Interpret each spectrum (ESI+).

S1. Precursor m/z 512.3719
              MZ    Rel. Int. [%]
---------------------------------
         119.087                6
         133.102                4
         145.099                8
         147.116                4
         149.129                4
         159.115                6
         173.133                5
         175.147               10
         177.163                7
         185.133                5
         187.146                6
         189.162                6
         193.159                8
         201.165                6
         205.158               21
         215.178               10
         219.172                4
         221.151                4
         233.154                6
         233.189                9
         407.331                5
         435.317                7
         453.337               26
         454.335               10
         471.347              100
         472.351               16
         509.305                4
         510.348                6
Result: Ion formula probably C32H50NO4+. Another ion of the same compound would help confirm this. Estimated probability 0.79. Observed at 6.0 min.
Peak formulas, by exact mass: 133.102 = C10H13+ | 173.133 = C13H17+ | 175.147 = C13H19+ | 185.133 = C14H17+ | 193.159 = C13H21O+ | 201.165 = C15H21+ | 205.158 = C14H21O+ | 233.154 = C15H21O2+ | 233.189 = C16H25O+ | 407.331 = C29H43O+ | 453.337 = C30H45O3+ (C2H5NO lost) | 454.335 = C29H44NO3+ (C3H6O lost) | 471.347 = C30H47O4+ (C2H3N lost)

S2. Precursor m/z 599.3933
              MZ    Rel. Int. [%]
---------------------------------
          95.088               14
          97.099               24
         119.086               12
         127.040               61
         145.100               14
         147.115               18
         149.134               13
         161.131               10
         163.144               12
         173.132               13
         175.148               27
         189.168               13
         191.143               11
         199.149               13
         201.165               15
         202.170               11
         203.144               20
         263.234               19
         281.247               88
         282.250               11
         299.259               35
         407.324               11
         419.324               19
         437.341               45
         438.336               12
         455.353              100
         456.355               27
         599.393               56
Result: Ion formula probably C36H55O7+. Estimated probability 0.82. Observed at 7.4 min.
Peak formulas, by exact mass: 119.086 = C9H11+ | 127.040 = C6H7O3+ | 149.134 = C11H17+ | 173.132 = C13H17+ | 175.148 = C13H19+ | 191.143 = C13H19O+ | 199.149 = C15H19+ | 201.165 = C15H21+ | 203.144 = C14H19O+ | 281.247 = C18H33O2+ | 299.259 = C18H35O3+ | 437.341 = C30H45O2+ | 438.336 = C26H46O5+• | 455.353 = C30H47O3+ | 599.393 = C36H55O7+ (precursor)

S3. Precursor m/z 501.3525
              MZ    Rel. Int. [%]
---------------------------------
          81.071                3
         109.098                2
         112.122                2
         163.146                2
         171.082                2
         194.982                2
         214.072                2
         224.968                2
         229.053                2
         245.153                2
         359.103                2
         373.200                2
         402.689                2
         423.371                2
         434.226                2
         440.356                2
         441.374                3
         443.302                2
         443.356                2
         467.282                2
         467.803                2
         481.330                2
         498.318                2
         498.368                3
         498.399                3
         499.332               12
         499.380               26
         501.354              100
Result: Ion formula probably C29H50NaO5+. Another ion of the same compound would help confirm this. Observed at 7.5 min.

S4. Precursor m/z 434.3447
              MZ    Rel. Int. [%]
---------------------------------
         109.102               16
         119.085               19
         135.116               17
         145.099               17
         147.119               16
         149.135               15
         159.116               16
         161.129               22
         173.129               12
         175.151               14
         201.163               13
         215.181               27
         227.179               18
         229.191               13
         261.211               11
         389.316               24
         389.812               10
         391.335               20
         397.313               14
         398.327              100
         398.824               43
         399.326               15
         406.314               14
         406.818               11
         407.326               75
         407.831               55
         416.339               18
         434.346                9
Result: Precursor loses C2H4 to 406.314. Fragments with one fitting formula: 109.102 C8H13+. No confident formula. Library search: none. Observed at 7.3 min.

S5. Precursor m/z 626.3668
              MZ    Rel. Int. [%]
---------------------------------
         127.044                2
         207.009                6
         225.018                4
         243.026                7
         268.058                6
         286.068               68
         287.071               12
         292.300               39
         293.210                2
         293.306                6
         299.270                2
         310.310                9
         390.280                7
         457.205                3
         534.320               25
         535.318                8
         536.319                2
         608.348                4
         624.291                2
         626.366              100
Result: Tentative formulas, best first: C34H53NNaO8+ (score 0.09, explains 91%). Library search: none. Observed at 7.5 min.

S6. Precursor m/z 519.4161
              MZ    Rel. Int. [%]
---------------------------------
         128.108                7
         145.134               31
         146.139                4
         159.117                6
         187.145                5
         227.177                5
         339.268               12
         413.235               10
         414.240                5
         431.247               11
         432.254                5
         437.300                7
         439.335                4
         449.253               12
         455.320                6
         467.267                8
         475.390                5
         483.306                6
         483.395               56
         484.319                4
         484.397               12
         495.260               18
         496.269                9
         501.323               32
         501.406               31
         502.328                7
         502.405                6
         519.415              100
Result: Ion C31H55N2O4+, likely [M+H]+ of C31H54N2O4; structure open. Observed at 5.8 min.

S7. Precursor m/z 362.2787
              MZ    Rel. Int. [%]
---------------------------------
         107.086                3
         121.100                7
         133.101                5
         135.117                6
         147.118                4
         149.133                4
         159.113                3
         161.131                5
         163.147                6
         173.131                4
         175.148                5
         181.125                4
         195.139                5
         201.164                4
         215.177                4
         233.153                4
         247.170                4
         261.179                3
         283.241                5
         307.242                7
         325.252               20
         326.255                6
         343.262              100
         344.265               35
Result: Fragments with one fitting formula: 135.117 C10H15+, 133.101 C10H13+. No confident formula. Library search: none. Observed at 5.9 min.

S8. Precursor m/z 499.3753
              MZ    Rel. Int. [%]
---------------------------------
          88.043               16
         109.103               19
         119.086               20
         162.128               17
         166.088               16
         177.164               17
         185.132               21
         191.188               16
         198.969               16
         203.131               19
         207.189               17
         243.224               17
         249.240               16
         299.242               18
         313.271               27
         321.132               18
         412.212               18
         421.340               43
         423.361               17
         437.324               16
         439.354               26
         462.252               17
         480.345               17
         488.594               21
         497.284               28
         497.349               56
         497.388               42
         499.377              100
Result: Precursor loses C2H4O2 to 439.354. Fragments with one fitting formula: 166.088 C9H12NO2+, 119.086 C9H11+. No confident formula. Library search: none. Observed at 7.2 min.

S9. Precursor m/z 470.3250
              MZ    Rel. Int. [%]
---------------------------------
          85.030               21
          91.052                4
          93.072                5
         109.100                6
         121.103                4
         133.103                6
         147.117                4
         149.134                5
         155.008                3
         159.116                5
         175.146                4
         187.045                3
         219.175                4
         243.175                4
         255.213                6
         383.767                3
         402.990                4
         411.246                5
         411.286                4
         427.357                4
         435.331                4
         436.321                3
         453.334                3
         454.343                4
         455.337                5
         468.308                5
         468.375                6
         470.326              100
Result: The ion is C27H45NNaO4+. Another ion of the same compound would help confirm this. Observed at 7.3 min.

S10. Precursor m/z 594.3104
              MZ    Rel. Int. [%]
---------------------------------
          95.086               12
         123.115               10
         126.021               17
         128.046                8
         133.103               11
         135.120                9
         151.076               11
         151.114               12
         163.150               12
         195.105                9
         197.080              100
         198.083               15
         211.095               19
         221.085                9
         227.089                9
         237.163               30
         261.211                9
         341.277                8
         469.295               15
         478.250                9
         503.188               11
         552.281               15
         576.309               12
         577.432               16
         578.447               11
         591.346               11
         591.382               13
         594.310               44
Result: Fragments with one fitting formula: 163.150 C12H19+, 133.103 C10H13+, 95.086 C7H11+. No confident formula. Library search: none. Observed at 7.2 min.

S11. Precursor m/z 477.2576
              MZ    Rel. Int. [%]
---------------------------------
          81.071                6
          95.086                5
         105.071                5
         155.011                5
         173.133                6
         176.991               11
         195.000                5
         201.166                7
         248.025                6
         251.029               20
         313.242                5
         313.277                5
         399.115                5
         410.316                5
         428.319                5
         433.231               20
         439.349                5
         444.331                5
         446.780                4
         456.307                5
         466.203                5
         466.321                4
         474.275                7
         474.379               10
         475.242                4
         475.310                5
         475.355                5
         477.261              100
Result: Ion formula probably C21H43NaO8P+. Another ion of the same compound would help confirm this. Observed at 7.2 min.

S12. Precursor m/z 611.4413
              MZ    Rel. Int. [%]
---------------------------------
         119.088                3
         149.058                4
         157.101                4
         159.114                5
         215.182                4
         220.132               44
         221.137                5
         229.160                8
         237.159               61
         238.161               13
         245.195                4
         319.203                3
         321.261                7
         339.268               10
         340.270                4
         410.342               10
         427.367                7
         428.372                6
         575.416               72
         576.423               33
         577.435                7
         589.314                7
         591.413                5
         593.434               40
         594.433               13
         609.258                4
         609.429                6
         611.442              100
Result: Ion C37H59N2O5+, likely [M+H]+ of C37H58N2O5; structure open. Likely class: Steroids and steroid derivatives. Estimated probability 0.78. Observed at 6.2 min.
Peak formulas, by exact mass: 157.101 = C12H13+ | 159.114 = C7H15N2O2+ | 220.132 = C13H18NO2+ | 229.160 = C16H21O+ | 237.159 = C13H21N2O2+ | 319.203 = C18H27N2O3+ | 321.261 = C24H33+ | 339.268 = C24H35O+ | 410.342 = C28H44NO+ | 427.367 = C28H47N2O+ | 428.372 = C25H50NO4+ | 593.434 = C37H57N2O4+ (H2O lost) | 611.442 = C37H59N2O5+ (precursor)

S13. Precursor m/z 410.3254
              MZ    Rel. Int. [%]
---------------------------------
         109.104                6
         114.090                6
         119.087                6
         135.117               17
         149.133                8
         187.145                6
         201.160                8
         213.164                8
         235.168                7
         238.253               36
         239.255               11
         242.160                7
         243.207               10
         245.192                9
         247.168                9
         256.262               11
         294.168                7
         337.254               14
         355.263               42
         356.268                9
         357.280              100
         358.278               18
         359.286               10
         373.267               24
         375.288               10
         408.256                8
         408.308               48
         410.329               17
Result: The ion is C24H44NO4+. Observed at 6.5 min.

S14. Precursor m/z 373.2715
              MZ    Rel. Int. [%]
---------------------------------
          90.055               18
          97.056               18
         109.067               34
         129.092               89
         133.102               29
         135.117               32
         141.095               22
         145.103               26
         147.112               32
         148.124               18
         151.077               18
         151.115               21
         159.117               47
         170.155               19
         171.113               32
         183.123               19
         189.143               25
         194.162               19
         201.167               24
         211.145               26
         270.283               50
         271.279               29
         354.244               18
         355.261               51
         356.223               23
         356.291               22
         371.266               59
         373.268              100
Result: Precursor loses H2O to 355.261. Fragments with one fitting formula: 170.155 C10H20NO+, 159.117 C12H15+, 147.112 C6H15N2O2+, 145.103 C11H13+, 135.117 C10H15+, 133.102 C10H13+, 129.092 C7H13O2+, 90.055 C3H8NO2+. No confident formula. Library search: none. Observed at 7.4 min.

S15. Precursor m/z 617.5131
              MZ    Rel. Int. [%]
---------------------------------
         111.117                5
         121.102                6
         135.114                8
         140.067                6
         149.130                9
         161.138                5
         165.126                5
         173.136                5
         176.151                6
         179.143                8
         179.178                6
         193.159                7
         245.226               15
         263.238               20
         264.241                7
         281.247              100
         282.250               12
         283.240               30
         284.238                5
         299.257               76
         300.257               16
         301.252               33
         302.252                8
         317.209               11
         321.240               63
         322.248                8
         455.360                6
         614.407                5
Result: Fragments with one fitting formula: 121.102 C9H13+, 111.117 C8H15+. No confident formula. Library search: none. Observed at 7.4 min.

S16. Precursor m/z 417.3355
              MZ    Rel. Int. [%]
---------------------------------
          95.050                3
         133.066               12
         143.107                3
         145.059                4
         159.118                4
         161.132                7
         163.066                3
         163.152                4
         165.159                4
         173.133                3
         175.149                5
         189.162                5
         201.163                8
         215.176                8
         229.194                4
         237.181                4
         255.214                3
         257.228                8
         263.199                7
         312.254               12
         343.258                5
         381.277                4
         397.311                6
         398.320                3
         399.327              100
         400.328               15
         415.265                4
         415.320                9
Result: Ion C27H45O3+, likely [M+H]+ of C27H44O3; structure open. Likely class: Steroids and steroid derivatives. Estimated probability 0.83. Observed at 6.9 min.
Peak formulas, by exact mass: 133.066 = C9H9O+ | 159.118 = C12H15+ | 161.132 = C12H17+ | 175.149 = C13H19+ | 201.163 = C15H21+ | 257.228 = C19H29+ | 263.199 = C17H27O2+ | 399.327 = C27H43O2+ (H2O lost)

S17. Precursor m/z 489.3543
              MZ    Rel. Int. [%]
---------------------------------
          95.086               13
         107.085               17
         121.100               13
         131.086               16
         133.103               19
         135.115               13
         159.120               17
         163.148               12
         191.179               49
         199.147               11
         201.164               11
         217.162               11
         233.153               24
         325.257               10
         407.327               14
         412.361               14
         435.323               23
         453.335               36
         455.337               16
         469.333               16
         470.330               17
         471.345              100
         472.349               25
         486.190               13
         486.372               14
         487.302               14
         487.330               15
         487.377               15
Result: The ion is C30H49O5+. This scan alone may not settle the call. Estimated probability 0.96. Observed at 6.8 min.
Peak formulas, by exact mass: 95.086 = C7H11+ | 107.085 = C8H11+ | 121.100 = C9H13+ | 131.086 = C10H11+ | 133.103 = C10H13+ | 163.148 = C12H19+ | 191.179 = C14H23+ | 199.147 = C15H19+ | 201.164 = C15H21+ | 233.153 = C15H21O2+ | 435.323 = C30H43O2+ (3 H2O lost) | 453.335 = C30H45O3+ (2 H2O lost) | 471.345 = C30H47O4+ (H2O lost)

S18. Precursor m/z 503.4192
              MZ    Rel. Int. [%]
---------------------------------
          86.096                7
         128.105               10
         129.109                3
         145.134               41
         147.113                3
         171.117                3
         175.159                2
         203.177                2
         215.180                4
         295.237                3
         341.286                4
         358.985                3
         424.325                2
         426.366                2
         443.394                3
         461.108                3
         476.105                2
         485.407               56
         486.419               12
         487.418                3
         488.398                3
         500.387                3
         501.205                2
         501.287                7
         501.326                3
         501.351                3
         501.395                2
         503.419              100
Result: Ion formula probably C31H55N2O3+. This scan alone may not settle the call. Observed at 6.9 min.

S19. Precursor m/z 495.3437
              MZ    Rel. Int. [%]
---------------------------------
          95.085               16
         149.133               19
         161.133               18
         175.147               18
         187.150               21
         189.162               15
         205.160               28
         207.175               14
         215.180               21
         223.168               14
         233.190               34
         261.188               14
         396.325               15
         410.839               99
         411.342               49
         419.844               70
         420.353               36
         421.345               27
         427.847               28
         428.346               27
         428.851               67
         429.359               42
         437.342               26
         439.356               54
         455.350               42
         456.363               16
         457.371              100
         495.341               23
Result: The ion is C30H48NaO4+. Another ion of the same compound would help confirm this. Some main peaks are unassigned, so the spectrum may be mixed. Observed at 6.2 min.

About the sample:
Source: Mus musculus
Mass spectrometer: maXis
Sample metadata: material: cecum; treatment: poly I:C, Streptococcus
Study: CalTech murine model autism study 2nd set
